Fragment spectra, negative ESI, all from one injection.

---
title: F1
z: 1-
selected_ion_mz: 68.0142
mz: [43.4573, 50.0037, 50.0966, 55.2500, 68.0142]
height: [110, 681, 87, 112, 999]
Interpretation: Ion C3H2NO-, likely [M-H]- of C3H3NO; structure open. This scan alone may not settle the call. Estimated probability 0.86. Retention time: 17.2 min. Energy setting: 77.
Peaks:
68.0142 C3H2NO- precursor
50.0037 C3N- (H2O lost)

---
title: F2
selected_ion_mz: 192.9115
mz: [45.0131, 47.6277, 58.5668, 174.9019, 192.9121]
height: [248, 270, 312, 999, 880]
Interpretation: Likely inorganic or metal-containing ion. This scan alone may not settle the call. Estimated probability 0.78. Retention time: 17.2 min. Energy setting: 77.

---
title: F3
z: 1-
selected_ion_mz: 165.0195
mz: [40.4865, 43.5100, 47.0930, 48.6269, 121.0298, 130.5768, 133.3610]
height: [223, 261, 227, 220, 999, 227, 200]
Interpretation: Ion formula C8H5O4-; adduct and structure open. This scan alone may not settle the call. Some main peaks are unassigned, so the spectrum may be mixed. Retention time: 17.2 min. Energy setting: 77.

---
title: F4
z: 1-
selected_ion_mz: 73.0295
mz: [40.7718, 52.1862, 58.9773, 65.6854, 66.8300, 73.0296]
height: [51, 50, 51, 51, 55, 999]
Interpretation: Ion formula C3H5O2-; adduct and structure open. This scan alone may not settle the call. Retention time: 17.2 min. Energy setting: 77.

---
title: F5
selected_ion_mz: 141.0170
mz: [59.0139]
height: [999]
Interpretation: Ion formula C4H6NaO4-; adduct and structure open. Another ion of the same compound would help confirm this. Estimated probability 0.90. Retention time: 17.2 min. Energy setting: 77.
Peaks:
59.0139 C2H3O2- (C2H3NaO2 lost)

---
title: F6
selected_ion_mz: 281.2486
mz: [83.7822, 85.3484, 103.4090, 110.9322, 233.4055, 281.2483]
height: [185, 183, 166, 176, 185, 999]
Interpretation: Ion formula C18H33O2-; adduct and structure open. This scan alone may not settle the call. Retention time: 17.2 min. Energy setting: 77.

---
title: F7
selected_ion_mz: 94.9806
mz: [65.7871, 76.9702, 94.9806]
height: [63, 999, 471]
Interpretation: Ion formula CH3O3S-; adduct and structure open. This scan alone may not settle the call. Estimated probability 0.90. Retention time: 17.2 min. Energy setting: 77.
Possible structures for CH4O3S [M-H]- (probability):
Methanesulfonic acid, CS(=O)(=O)O, p=0.23
C=S(=O)(O)O, p=0.04
none of these, p=0.73
Peaks:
94.9806 CH3O3S- precursor
76.9702 CHO2S- (H2O lost)

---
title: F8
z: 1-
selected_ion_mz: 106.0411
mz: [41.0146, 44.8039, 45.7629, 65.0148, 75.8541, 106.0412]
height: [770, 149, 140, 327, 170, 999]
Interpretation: Ion C5H4N3-, likely [M-H]- of C5H5N3; structure open. Estimated probability 0.89. Retention time: 17.2 min. Energy setting: 77.
Possible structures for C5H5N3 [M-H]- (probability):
5-ethynyl-1H-imidazol-2-amine, C#Cc1cnc(N)[nH]1, p=0.10
CC(CC#N)=NC#N (in silico), p=0.04
none of these, p=0.86
Peaks:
106.0412 C5H4N3- precursor
65.0148 C3HN2- (C2H3N lost)

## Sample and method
Species: Escherichia coli
MS platform: Thermo Orbitrap Exploris 240
Run details: treatment: untreated growth control; material: bacterial cell pellet; time: 2 h; strain: clinical isolate; timepoint: 2h; sample source: E coli bacteria medium supernatant
Study: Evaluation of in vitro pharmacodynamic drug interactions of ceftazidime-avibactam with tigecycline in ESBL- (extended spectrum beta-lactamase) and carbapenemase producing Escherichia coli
